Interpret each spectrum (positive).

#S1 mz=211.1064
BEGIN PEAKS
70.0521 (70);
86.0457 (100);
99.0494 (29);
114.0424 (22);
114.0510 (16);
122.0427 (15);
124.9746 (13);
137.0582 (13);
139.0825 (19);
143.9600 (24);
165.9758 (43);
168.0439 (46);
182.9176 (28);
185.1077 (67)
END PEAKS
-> The ion is C10H15N2O3+. A better scan would help confirm this. RT = 0.4 min

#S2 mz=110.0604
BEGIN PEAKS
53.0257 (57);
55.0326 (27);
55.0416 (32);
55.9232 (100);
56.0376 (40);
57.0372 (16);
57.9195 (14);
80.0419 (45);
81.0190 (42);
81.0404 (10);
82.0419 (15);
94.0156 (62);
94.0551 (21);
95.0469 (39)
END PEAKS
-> Tentative composition C6H8NO+. A better scan would help confirm this. Some main peaks are unassigned, so the spectrum may be mixed. RT = 0.5 min

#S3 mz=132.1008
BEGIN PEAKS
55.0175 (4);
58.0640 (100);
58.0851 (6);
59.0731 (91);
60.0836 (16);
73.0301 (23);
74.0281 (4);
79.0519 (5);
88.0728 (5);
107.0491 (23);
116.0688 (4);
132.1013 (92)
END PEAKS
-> Likely formula C6H13NO2 ([M+H]+, ion C6H14NO2+). (p = 0.90). RT = 0.3 min.
Annotated peaks: 58.0640 C3H8N+ (loss of C3H6O2); 116.0688 C5H10NO2+ (loss of CH4); 132.1013 precursor
Candidates for C6H13NO2 [M+H]+, with the chance of each: Beta-alanine betaine, C[N+](C)(C)CCC(=O)[O-], p=0.55; none of these, p=0.45

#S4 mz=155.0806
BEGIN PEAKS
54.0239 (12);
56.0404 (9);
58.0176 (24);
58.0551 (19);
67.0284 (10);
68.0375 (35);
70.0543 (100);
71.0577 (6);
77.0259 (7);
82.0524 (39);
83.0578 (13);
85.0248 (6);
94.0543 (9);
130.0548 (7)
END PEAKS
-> Tentative composition C7H11N2O2+. Some main peaks are unassigned, so the spectrum may be mixed. RT = 0.5 min

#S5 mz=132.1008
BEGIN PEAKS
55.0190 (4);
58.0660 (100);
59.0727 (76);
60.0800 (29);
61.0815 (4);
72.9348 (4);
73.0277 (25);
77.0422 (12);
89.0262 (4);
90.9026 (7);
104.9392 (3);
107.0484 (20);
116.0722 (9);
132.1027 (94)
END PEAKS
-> Likely formula C6H13NO2 ([M+H]+, ion C6H14NO2+). (p = 0.90). RT = 0.2 min.
Annotated peaks: 58.0660 C3H8N+ (loss of C3H6O2); 60.0800 C3H10N+ (loss of C3H4O2); 73.0277 C3H5O2+ (loss of C3H9N); 132.1027 precursor
Candidates for C6H13NO2 [M+H]+, with the chance of each: Beta-alanine betaine, C[N+](C)(C)CCC(=O)[O-], p=0.56; none of these, p=0.44

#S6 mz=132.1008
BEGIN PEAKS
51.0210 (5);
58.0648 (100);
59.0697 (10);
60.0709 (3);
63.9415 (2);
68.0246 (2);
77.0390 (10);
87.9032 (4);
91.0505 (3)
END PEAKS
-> The ion is C6H14NO2+. A better scan would help confirm this. (p = 0.98). RT = 0.3 min.
Annotated peaks: 58.0648 C3H8N+ (loss of C3H6O2)
Candidates, with the chance of each: Alanine betaine, CC(C(=O)[O-])[N+](C)(C)C as [M+H]+, p=0.26; (2-methoxy-2-oxoethyl)-trimethylazanium, COC(=O)C[N+](C)(C)C as [M]+, p=0.05; Beta-alanine betaine, C[N+](C)(C)CCC(=O)[O-] as [M+H]+, p=0.04; (3-hydroxy-2-oxopropyl)-trimethylazanium, C[N+](C)(C)CC(=O)CO as [M]+, p=0.03; none of these, p=0.62

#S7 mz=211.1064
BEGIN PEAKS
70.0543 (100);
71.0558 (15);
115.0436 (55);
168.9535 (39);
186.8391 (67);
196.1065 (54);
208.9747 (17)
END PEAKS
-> Tentative composition C10H15N2O3+. A better scan would help confirm this. RT = 0.4 min

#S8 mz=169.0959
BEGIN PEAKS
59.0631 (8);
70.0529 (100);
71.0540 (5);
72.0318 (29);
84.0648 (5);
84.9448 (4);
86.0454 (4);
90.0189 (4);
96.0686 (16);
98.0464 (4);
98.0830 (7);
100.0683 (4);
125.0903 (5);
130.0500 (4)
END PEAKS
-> Tentative composition C8H13N2O2+. A better scan would help confirm this. (p = 0.83). RT = 0.5 min

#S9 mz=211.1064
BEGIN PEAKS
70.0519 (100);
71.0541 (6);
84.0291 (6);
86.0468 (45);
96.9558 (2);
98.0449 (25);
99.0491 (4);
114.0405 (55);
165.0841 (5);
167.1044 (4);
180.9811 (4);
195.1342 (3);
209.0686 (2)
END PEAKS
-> Tentative composition C10H15N2O3+. A better scan would help confirm this. (p = 0.73). RT = 0.4 min.
Candidates for C10H14N2O3 [M+H]+, with the chance of each: CC(=O)NCc1c(CO)cnc(C)c1O, p=0.33; none of these, p=0.67

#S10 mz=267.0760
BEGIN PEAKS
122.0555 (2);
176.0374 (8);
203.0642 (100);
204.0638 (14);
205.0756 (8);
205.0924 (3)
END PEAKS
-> Tentative composition C10H16N2NaO3S+. A better scan would help confirm this. RT = 0.4 min

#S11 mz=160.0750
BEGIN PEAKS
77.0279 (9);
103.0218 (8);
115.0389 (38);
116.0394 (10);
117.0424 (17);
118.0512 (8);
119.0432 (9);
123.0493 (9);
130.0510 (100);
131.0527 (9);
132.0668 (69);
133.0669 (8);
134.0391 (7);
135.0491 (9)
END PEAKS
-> Likely magnesium adduct ion: MgC9H12O+. (p = 0.51). RT = 0.5 min

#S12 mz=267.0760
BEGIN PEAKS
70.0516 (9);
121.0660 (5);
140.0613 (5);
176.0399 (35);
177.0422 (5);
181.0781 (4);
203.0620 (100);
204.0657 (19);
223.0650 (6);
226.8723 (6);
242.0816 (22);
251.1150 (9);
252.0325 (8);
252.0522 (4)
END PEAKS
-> Tentative composition C10H16N2NaO3S+. A better scan would help confirm this. (p = 0.69). RT = 0.5 min.
Annotated peaks: 121.0660 C8H9O+ (loss of C2H7N2NaO2S); 203.0620 C9H12N2NaS+ (loss of CH2O2 + H2O)
Candidates for C10H16N2O3S [M+Na]+, with the chance of each: Cyclo(L-Pro-OMet), C[S+]([O-])CCC1NC(=O)C2CCCN2C1=O, p=0.26; none of these, p=0.74

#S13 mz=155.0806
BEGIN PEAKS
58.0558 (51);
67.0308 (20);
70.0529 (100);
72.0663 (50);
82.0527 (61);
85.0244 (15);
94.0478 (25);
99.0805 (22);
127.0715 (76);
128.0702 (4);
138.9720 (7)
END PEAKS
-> Tentative composition C7H11N2O2+. RT = 0.4 min

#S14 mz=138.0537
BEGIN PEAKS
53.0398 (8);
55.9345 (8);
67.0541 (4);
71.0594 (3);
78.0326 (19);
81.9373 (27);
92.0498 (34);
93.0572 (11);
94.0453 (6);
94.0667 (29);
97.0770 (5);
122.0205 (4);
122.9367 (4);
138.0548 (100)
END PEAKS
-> The ion is C7H8NO2+. RT = 0.2 min

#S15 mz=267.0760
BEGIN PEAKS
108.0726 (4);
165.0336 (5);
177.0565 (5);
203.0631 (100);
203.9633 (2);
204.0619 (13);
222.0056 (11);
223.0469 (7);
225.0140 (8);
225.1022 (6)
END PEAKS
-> Tentative composition C10H16N2NaO3S+. A better scan would help confirm this. RT = 0.5 min

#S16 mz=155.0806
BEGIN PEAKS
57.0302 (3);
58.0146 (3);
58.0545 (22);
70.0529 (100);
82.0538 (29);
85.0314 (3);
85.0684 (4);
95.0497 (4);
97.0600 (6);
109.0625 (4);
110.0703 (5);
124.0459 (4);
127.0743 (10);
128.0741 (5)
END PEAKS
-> Tentative composition C7H11N2O2+. A better scan would help confirm this. (p = 0.77). RT = 0.4 min

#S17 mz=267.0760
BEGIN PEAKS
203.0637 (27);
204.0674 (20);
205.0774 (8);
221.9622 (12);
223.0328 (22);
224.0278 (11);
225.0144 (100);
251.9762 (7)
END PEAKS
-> Tentative composition C10H16N2NaO3S+. A better scan would help confirm this. RT = 0.4 min

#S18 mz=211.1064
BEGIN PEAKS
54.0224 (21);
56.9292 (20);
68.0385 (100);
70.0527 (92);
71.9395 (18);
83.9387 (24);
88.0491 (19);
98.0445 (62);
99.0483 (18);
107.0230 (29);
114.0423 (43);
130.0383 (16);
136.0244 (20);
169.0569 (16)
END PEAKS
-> Tentative composition C10H15N2O3+. A better scan would help confirm this. Some main peaks are unassigned, so the spectrum may be mixed. RT = 0.4 min

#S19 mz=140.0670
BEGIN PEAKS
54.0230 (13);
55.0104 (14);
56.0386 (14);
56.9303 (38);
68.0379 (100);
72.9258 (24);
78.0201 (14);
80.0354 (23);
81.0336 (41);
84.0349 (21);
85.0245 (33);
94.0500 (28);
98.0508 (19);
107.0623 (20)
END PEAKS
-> Tentative composition C5H11NNaO2+. A better scan would help confirm this. Some main peaks are unassigned, so the spectrum may be mixed. RT = 0.4 min

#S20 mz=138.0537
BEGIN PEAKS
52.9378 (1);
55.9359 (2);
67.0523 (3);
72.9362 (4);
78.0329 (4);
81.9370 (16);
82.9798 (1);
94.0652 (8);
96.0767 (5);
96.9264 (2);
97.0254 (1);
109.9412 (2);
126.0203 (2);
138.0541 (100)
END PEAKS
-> The ion is C7H8NO2+. A better scan would help confirm this. RT = 0.2 min

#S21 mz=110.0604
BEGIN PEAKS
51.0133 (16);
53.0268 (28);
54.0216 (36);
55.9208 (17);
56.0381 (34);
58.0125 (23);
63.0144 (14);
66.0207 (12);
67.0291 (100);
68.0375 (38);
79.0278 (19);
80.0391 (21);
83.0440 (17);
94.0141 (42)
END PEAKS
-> The ion is C6H8NO+. A better scan would help confirm this. Some main peaks are unassigned, so the spectrum may be mixed. RT = 0.4 min

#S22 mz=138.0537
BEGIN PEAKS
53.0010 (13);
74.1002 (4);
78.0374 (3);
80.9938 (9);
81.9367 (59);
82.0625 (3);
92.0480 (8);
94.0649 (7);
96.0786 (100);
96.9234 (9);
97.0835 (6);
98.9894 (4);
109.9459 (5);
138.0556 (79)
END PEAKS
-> The ion is C7H8NO2+. A better scan would help confirm this. Some main peaks are unassigned, so the spectrum may be mixed. RT = 0.3 min

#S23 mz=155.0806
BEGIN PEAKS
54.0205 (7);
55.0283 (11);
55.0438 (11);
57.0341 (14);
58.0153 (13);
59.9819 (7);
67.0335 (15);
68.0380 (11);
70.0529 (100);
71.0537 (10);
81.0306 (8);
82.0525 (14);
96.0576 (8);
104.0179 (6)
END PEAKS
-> Likely formula C7H10N2O2 ([M+H]+, ion C7H11N2O2+). (p = 0.72). RT = 0.5 min.
Annotated peaks: 55.0283 C2H3N2+ (loss of C5H8O2); 57.0341 C3H5O+ (loss of C4H6N2O)

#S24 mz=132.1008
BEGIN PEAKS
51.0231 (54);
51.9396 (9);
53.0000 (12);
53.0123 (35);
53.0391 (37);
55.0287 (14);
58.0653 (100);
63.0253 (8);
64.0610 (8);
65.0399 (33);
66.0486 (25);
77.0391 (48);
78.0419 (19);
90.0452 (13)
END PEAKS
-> The ion is C6H14NO2+. A better scan would help confirm this. (p = 0.98). RT = 0.3 min.
Annotated peaks: 51.0231 C4H3+ (loss of C2H11NO2); 53.0391 C4H5+ (loss of C2H9NO2); 58.0653 C3H8N+ (loss of C3H6O2); 65.0399 C5H5+ (loss of CH9NO2)
Candidates, with the chance of each: (3-hydroxy-2-oxopropyl)-trimethylazanium, C[N+](C)(C)CC(=O)CO as [M]+, p=0.04; Alanine betaine, CC(C(=O)[O-])[N+](C)(C)C as [M]+, p=0.04; (2-methoxy-2-oxoethyl)-trimethylazanium, COC(=O)C[N+](C)(C)C as [M]+, p=0.03; none of these, p=0.89

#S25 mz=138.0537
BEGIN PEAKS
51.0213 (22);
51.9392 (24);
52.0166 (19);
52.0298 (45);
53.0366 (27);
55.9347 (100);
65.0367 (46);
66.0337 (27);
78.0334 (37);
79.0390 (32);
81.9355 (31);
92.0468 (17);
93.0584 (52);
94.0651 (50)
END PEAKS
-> The ion is C7H8NO2+. A better scan would help confirm this. Some main peaks are unassigned, so the spectrum may be mixed. RT = 0.1 min

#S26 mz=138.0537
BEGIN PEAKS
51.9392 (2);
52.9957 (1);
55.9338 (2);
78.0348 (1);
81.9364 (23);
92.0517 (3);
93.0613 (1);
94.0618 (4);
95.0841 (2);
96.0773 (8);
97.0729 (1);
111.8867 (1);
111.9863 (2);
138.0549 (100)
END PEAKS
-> The ion is C7H8NO2+. A better scan would help confirm this. RT = 0.1 min

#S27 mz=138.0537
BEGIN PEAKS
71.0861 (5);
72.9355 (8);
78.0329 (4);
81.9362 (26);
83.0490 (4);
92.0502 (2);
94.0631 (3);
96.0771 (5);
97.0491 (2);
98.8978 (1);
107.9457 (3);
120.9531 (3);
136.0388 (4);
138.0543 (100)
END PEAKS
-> The ion is C7H8NO2+. A better scan would help confirm this. RT = 0.1 min

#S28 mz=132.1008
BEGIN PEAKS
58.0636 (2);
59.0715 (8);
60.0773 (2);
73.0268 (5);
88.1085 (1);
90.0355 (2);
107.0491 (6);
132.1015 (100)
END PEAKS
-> Likely formula C6H13NO2 ([M+H]+, ion C6H14NO2+). (p = 0.84). RT = 0.1 min.
Annotated peaks: 58.0636 C3H8N+ (loss of C3H6O2); 73.0268 C3H5O2+ (loss of C3H9N); 132.1015 precursor

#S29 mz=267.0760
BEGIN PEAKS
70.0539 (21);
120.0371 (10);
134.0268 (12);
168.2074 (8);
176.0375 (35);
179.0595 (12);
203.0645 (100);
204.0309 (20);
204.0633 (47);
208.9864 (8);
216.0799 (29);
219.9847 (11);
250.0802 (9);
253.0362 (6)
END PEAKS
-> Tentative composition C10H16N2NaO3S+. A better scan would help confirm this. (p = 0.69). RT = 0.4 min.
Annotated peaks: 134.0268 C4H8NO2S+ (loss of C6H8NNaO); 176.0375 C6H10NO3S+ (loss of C4H6NNa); 179.0595 C7H12N2NaS+ (loss of C3H4O3); 204.0633 C9H11NNaO3+ (loss of CH5NS)
Candidates for C10H16N2O3S [M+Na]+, with the chance of each: Cyclo(L-Pro-OMet), C[S+]([O-])CCC1NC(=O)C2CCCN2C1=O, p=0.26; none of these, p=0.74

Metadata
Organism or sample type: Antarctic bacteria
Mass spectrometer: Agilent QTOF
Study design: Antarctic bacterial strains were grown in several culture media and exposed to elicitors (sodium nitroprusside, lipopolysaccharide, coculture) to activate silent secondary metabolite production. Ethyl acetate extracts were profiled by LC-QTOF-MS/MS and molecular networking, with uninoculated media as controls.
Treatment: sodium nitroprusside (SNP)
Data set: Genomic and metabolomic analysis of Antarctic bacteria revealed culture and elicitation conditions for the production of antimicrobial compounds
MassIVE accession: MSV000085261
